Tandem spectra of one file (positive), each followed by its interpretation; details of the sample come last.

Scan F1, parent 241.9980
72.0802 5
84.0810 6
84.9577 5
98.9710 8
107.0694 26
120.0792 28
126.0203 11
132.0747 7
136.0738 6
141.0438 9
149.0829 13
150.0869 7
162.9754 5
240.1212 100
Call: Reads as inorganic or metal-containing ion. This scan alone may not settle the call. Retention time: 0.2 min.

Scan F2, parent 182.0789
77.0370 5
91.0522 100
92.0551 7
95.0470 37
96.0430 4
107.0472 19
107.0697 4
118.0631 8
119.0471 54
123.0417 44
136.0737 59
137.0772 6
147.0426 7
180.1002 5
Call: Likely Tyrosine, NC(Cc1ccc(O)cc1)C(=O)O (C9H11NO3, [M+H]+). Retention time: 0.3 min.
Peak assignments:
  77.0370: C6H5+ phenyl
  91.0522: C7H7+ benzyl/tropylium
  95.0470: C6H7O+ (piece *c1ccc(O)cc1)
  96.0430: C5H6NO+
  107.0472: C7H7O+ hydroxybenzyl
  118.0631: C8H8N+
  119.0471: C8H7O+
  123.0417: C7H7O2+
  136.0737: C8H10NO+ tyrosine immonium
  147.0426: C9H7O2+
Possible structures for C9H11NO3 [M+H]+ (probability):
  0.89 Tyrosine, NC(Cc1ccc(O)cc1)C(=O)O
  0.11 other

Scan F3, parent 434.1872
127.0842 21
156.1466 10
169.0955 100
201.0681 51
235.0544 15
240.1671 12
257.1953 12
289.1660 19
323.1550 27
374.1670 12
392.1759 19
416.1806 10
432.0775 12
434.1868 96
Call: C17H32N5O4S2+; most likely C17H31N5O4S2 as [M+H]+. No structure assigned. This scan alone may not settle the call. Retention time: 0.4 min.
Peak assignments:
  169.0955: C8H13N2O2+
  240.1671: C12H22N3O2+
  257.1953: C12H25N4O2+
  289.1660: C12H25N4O2S+
  323.1550: C12H27N4O2S2+
  374.1670: C15H28N5O2S2+
  392.1759: C15H30N5O3S2+
  434.1868: C17H32N5O4S2+ (precursor)

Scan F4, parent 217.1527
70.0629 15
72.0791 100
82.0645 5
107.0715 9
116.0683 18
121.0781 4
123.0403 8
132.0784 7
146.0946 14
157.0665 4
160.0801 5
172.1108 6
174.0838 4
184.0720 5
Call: C10H21N2O3+; most likely C10H20N2O3 as [M+H]+. No structure assigned. This scan alone may not settle the call. Retention time: 0.4 min.
Peak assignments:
  72.0791: C4H10N+
  82.0645: C5H8N+
  116.0683: C5H10NO2+
  132.0784: C9H10N+
  146.0946: C10H12N+

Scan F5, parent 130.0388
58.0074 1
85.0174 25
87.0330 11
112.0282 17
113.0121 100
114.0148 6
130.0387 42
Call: Precursor loses NH3 to 113.0121, H2O to 112.0282, HNCO to 87.0330, CH3NO to 85.0174. Formula candidates: C7H4N3+, score 0.16. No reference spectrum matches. Retention time: 0.5 min.

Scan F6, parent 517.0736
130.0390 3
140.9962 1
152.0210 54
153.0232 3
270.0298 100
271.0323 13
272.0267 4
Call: Tentative composition C16H20F2N6NaO6S2+. Class: Nucleoside and nucleotide analogues. Retention time: 0.5 min.

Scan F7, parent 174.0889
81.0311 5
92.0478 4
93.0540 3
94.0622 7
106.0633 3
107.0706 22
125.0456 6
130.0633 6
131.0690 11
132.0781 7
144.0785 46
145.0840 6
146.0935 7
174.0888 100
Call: Precursor loses CO to 146.0935, CH2O to 144.0785, C2H2O to 132.0781. No confident formula. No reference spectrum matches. Retention time: 0.6 min.

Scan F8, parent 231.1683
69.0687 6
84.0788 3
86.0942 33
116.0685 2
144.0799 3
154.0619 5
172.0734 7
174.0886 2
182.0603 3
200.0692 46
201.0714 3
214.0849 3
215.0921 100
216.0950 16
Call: The ion is C11H23N2O3+. This scan alone may not settle the call. Much of the strong signal is not assigned to this ion. Retention time: 0.7 min.

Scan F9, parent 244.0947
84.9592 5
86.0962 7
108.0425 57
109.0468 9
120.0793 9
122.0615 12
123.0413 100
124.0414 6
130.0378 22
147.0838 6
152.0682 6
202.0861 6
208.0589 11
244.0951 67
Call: Tentative composition C14H14NO3+. This scan alone may not settle the call. Retention time: 0.7 min.

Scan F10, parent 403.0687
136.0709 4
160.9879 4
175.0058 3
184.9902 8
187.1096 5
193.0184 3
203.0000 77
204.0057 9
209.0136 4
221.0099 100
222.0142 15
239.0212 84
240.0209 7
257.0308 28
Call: Formula candidates: C17H15N4O6S+, score 0.16. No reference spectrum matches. Retention time: 1.4 min.

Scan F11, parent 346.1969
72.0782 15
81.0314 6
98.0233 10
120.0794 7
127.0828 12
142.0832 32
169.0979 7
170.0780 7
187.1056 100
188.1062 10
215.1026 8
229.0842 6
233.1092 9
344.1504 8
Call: [M+H]+ of C15H27N3O6; a weak lead is Asp-Val-Leu, CC(C)CC(NC(=O)C(NC(=O)C(N)CC(=O)O)C(C)C)C(=O)O or something close to it. Retention time: 2.3 min.
Peak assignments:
  98.0233: C4H4NO2+
  120.0794: C8H10N+
  187.1056: C8H15N2O3+
  233.1092: C9H17N2O5+
Possible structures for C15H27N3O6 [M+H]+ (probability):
  0.17 Asp-Val-Leu, CC(C)CC(NC(=O)C(NC(=O)C(N)CC(=O)O)C(C)C)C(=O)O
  0.08 Asp-Val-Ile, CCC(C)C(NC(=O)C(NC(=O)C(N)CC(=O)O)C(C)C)C(=O)O
  0.75 other

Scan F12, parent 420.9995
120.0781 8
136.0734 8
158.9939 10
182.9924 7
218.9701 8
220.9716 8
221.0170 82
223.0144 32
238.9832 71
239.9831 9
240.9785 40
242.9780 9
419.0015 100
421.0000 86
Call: [M+Na]+ of C12H19Cl3O8; a weak lead is Sucralose, OCC1OC(OC2(CCl)OC(CCl)C(O)C2O)C(O)C(O)C1Cl or something close to it. What was isolated is the M+2 isotope of that ion. Retention time: 2.4 min.

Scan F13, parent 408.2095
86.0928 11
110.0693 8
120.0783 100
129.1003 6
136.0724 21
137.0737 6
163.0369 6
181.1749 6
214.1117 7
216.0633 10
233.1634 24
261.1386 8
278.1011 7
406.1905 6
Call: C20H30N3O6+; most likely C20H29N3O6 as [M+H]+. No structure assigned. Retention time: 2.6 min.
Peak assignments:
  110.0693: C5H8N3+
  120.0783: C8H10N+
  129.1003: C6H13N2O+
  163.0369: C9H7O3+
  216.0633: C12H10NO3+
  233.1634: C14H21N2O+
  278.1011: C14H16NO5+
Possible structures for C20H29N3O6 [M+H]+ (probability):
  0.13 Phe-Glu-Ile, CCC(C)C(NC(=O)C(CCC(=O)O)NC(=O)C(N)Cc1ccccc1)C(=O)O
  0.07 Phe-Ile-Glu, CCC(C)C(NC(=O)C(N)Cc1ccccc1)C(=O)NC(CCC(=O)O)C(=O)O
  0.06 Phe-Glu-Leu, CC(C)CC(NC(=O)C(CCC(=O)O)NC(=O)C(N)Cc1ccccc1)C(=O)O
  0.05 Phe-Leu-Glu, CC(C)CC(NC(=O)C(N)Cc1ccccc1)C(=O)NC(CCC(=O)O)C(=O)O
  0.69 other

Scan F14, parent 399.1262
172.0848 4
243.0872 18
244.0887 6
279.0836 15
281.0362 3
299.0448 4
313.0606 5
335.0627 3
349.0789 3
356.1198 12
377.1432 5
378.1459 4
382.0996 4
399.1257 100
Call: Likely Riboflavin, Cc1cc2nc3c(=O)[nH]c(=O)nc-3n(CC(O)C(O)C(O)CO)c2cc1C (C17H20N4O6, [M+Na]+). This ion alone may not settle the call. Retention time: 2.8 min.
Peak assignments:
  172.0848: C10H10N3+
  356.1198: C16H19N3NaO5+
  382.0996: C17H17N3NaO6+
  399.1257: C17H20N4NaO6+ (precursor)

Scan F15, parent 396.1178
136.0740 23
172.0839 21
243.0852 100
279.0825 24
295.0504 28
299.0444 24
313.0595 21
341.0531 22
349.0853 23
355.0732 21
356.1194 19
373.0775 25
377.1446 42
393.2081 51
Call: No confident formula. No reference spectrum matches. Retention time: 2.8 min.

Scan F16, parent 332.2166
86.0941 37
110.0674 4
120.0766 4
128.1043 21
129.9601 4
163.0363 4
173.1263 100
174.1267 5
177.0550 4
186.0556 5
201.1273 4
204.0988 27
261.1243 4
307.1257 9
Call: C15H30N3O5+; most likely C15H29N3O5 as [M+H]+. No structure assigned. This scan alone may not settle the call. Retention time: 2.9 min.
Peak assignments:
  173.1263: C8H17N2O2+
  204.0988: C12H14NO2+
Possible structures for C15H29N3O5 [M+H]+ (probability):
  0.13 Ser-Ile-Ile, CCC(C)C(NC(=O)C(NC(=O)C(N)CO)C(C)CC)C(=O)O
  0.12 Ser-Leu-Leu, CC(C)CC(NC(=O)C(CC(C)C)NC(=O)C(N)CO)C(=O)O
  0.06 Ser-Ile-Leu, CCC(C)C(NC(=O)C(N)CO)C(=O)NC(CC(C)C)C(=O)O
  0.05 Thr-Val-Ile, CCC(C)C(NC(=O)C(NC(=O)C(N)C(C)O)C(C)C)C(=O)O
  0.05 Ser-Leu-Ile, CCC(C)C(NC(=O)C(CC(C)C)NC(=O)C(N)CO)C(=O)O
  0.59 other

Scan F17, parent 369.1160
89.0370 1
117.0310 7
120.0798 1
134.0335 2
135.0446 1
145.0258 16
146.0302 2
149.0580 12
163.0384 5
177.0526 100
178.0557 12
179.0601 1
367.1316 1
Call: [M+H]+ of C17H20O9; best candidate, uncertain: 3-O-Feruloylquinic acid, COc1cc(C=CC(=O)OC2CC(O)(C(=O)O)CC(O)C2O)ccc1O. Class: Organooxygen compounds. Retention time: 3.0 min.
Peak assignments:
  145.0258: C9H5O2+
  149.0580: C9H9O2+
  163.0384: C9H7O3+
  177.0526: C10H9O3+
Possible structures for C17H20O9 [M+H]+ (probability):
  0.68 3-O-Feruloylquinic acid, COc1cc(C=CC(=O)OC2CC(O)(C(=O)O)CC(O)C2O)ccc1O
  0.08 COc1ccc(C=CC(=O)OC2CC(O)(C(=O)O)CC(O)C2O)cc1O
  0.04 4-Feruloylquinic acid, COc1cc(C=CC(=O)OC2C(O)CC(O)(C(=O)O)CC2O)ccc1O
  0.20 other

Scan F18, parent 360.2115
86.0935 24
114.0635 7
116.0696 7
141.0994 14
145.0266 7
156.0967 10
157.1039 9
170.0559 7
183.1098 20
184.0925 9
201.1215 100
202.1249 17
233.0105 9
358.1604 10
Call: [M+H]+ of C16H29N3O6; a weak lead is Asp-Leu-Ile, CCC(C)C(NC(=O)C(CC(C)C)NC(=O)C(N)CC(=O)O)C(=O)O or something close to it. This scan alone may not settle the call. Retention time: 3.1 min.
Peak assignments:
  116.0696: C5H10NO2+
  145.0266: C9H5O2+
  183.1098: C9H15N2O2+
  201.1215: C9H17N2O3+
Possible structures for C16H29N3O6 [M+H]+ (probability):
  0.10 Asp-Ile-Ile, CCC(C)C(NC(=O)C(NC(=O)C(N)CC(=O)O)C(C)CC)C(=O)O
  0.07 Asp-Leu-Ile, CCC(C)C(NC(=O)C(CC(C)C)NC(=O)C(N)CC(=O)O)C(=O)O
  0.07 Asp-Leu-Leu, CC(C)CC(NC(=O)C(CC(C)C)NC(=O)C(N)CC(=O)O)C(=O)O
  0.07 Asp-Ile-Leu, CCC(C)C(NC(=O)C(N)CC(=O)O)C(=O)NC(CC(C)C)C(=O)O
  0.69 other

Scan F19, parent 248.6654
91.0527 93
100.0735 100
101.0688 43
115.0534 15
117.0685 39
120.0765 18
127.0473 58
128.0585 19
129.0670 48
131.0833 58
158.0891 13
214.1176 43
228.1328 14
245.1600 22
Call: No confident formula. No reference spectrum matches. Retention time: 3.2 min.

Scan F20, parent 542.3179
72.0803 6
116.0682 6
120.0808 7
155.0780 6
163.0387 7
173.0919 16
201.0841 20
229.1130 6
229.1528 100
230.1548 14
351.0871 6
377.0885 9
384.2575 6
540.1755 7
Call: C25H44N5O8+; most likely C25H43N5O8 as [M+H]+. No structure assigned. This scan alone may not settle the call. Retention time: 3.4 min.
Peak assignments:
  72.0803: C4H10N+
  120.0808: C8H10N+
  201.0841: C8H13N2O4+
  229.1130: C5H17N4O6+
  229.1528: C11H21N2O3+

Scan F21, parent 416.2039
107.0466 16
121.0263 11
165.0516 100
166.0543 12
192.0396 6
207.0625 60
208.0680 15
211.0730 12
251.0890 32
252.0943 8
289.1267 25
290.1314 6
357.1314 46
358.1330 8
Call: Tentative composition C23H30NO6+. Retention time: 3.5 min.
Peak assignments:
  121.0263: C7H5O2+
  165.0516: C9H9O3+
  207.0625: C11H11O4+
  211.0730: C14H11O2+
  251.0890: C13H15O5+
  357.1314: C20H21O6+

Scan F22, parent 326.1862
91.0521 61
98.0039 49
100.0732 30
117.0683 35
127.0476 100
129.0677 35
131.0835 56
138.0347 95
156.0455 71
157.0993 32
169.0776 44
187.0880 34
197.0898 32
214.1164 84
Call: By mass alone: 157.0993 C12H13+, 117.0683 C9H9+. No confident formula. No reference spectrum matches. Retention time: 3.7 min.

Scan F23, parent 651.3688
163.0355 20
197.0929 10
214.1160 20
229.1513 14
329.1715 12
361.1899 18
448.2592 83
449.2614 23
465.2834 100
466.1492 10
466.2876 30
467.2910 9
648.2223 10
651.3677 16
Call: [M+H]+ of C35H50N6O4S; a weak lead is CN(Cc1csc(C(C)(C)O)n1)C(=O)NC(CCN1CCOCC1)C(=O)NC(CCC(N)Cc1ccccc1)Cc1ccccc1 or something close to it. Class: Carboxylic acids and derivatives. Retention time: 3.7 min.
Peak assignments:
  214.1160: C9H16N3O3+
  229.1513: C11H21N2O3+
  466.1492: C23H24N5O4S+
  651.3677: C35H51N6O4S+ (precursor)
Possible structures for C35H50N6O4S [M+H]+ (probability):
  0.27 CC(CO)c1nc(CN(C)C(=O)NC(CCN2CCOCC2)C(=O)NC(CCC(N)Cc2ccccc2)Cc2ccccc2)cs1
  0.07 CN(Cc1csc(C(C)(C)O)n1)C(=O)NC(CCN1CCOCC1)C(=O)NC(CCC(N)Cc1ccccc1)Cc1ccccc1
  0.66 other

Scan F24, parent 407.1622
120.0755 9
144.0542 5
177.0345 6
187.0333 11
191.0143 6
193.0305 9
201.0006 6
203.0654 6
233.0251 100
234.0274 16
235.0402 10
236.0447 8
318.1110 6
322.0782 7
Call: C20H27N2O5S+; most likely C20H26N2O5S as [M+H]+. No structure assigned. Class: Carboxylic acids and derivatives. This scan alone may not settle the call. Retention time: 3.8 min.
Peak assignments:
  177.0345: C10H9OS+
  187.0333: C6H7N2O5+
  191.0143: C10H7O2S+
  193.0305: C10H9O2S+
  203.0654: C7H11N2O5+
  233.0251: C12H9O3S+
  235.0402: C12H11O3S+
  318.1110: C17H20NO3S+

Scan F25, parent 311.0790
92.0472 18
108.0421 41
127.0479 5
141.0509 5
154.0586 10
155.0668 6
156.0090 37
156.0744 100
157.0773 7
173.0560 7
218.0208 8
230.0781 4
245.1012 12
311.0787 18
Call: Likely Sulfadimethoxine, COc1cc(NS(=O)(=O)c2ccc(N)cc2)nc(OC)n1 (C12H14N4O4S, [M+H]+). Class: Benzene and substituted derivatives. Retention time: 3.8 min.
Peak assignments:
  92.0472: C6H6N+ (piece *c1ccc(N)cc1)
  127.0479: C5H7N2O2+
  154.0586: C6H8N3O2+ (piece *Nc1cc(OC)nc(OC)n1)
  156.0090: C6H6NO2S+ (piece *S(=O)(=O)c1ccc(N)cc1)
  156.0744: C6H10N3O2+ (piece *Nc1cc(OC)nc(OC)n1)
  218.0208: C6H8N3O4S+ (piece *S(=O)(=O)Nc1cc(OC)nc(OC)n1)
  245.1012: C12H13N4O2+
  311.0787: C12H15N4O4S+ (precursor)
Possible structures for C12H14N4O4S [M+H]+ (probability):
  0.79 Sulfadimethoxine, COc1cc(NS(=O)(=O)c2ccc(N)cc2)nc(OC)n1
  0.09 sulphamoprine, COc1cc(OC)nc(NS(=O)(=O)c2ccc(N)cc2)n1
  0.05 Sulfadoxine, COc1ncnc(NS(=O)(=O)c2ccc(N)cc2)c1OC
  0.07 other

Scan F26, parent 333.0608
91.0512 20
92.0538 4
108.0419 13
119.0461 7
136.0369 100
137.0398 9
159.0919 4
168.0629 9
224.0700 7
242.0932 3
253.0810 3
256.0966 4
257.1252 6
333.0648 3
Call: Likely Sulfadimethoxine, COc1cc(NS(=O)(=O)c2ccc(N)cc2)nc(OC)n1 (C12H14N4O4S, [M+Na]+). Class: Benzene and substituted derivatives. This ion alone may not settle the call. Retention time: 3.8 min.
Peak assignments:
  119.0461: C6H8NaO+
  168.0629: C8H10NO3+

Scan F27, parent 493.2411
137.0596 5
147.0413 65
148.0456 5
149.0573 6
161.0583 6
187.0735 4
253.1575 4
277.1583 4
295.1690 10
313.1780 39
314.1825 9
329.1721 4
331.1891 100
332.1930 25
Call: C26H37O9+; most likely C26H36O9 as [M+H]+. No structure assigned. Retention time: 3.9 min.
Peak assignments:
  137.0596: C8H9O2+
  147.0413: C9H7O2+
  149.0573: C9H9O2+
  161.0583: C10H9O2+
  187.0735: C12H11O2+
  313.1780: C20H25O3+
  329.1721: C20H25O4+
  331.1891: C20H27O4+

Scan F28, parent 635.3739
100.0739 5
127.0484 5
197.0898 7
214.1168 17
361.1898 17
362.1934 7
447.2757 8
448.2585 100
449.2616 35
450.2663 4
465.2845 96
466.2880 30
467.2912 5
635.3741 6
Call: Likely CC(C)c1nc(CN(C)C(=O)NC(CCN2CCOCC2)C(=O)NC(CCC(N)Cc2ccccc2)Cc2ccccc2)cs1 (C35H50N6O3S, [M+H]+). Class: Carboxylic acids and derivatives. Retention time: 4.2 min.
Peak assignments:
  100.0739: C5H10NO+ methylene-morpholinium
  127.0484: C5H7N2O2+
  197.0898: C9H13N2O3+
  214.1168: C9H16N3O3+
  635.3741: C35H51N6O3S+ (precursor)
Possible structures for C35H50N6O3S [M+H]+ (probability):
  0.77 CC(C)c1nc(CN(C)C(=O)NC(CCN2CCOCC2)C(=O)NC(CCC(N)Cc2ccccc2)Cc2ccccc2)cs1
  0.23 other

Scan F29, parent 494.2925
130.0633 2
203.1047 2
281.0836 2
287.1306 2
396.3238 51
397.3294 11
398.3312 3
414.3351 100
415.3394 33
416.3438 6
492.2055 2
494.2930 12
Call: C27H44NO5S+; most likely C27H43NO5S as [M+H]+. No structure assigned. Retention time: 4.2 min.
Peak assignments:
  396.3238: C27H42NO+
  414.3351: C27H44NO2+
  494.2930: C27H44NO5S+ (precursor)

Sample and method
Organism: Homo sapiens
MS platform: maXis
Preparation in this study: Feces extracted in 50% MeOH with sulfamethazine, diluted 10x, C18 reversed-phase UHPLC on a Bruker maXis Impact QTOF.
Material: feces
Extract: 50% methanol
Method: C18 RP-UHPLC, Bruker maXis Impact
Treatment: no buffer
Clinical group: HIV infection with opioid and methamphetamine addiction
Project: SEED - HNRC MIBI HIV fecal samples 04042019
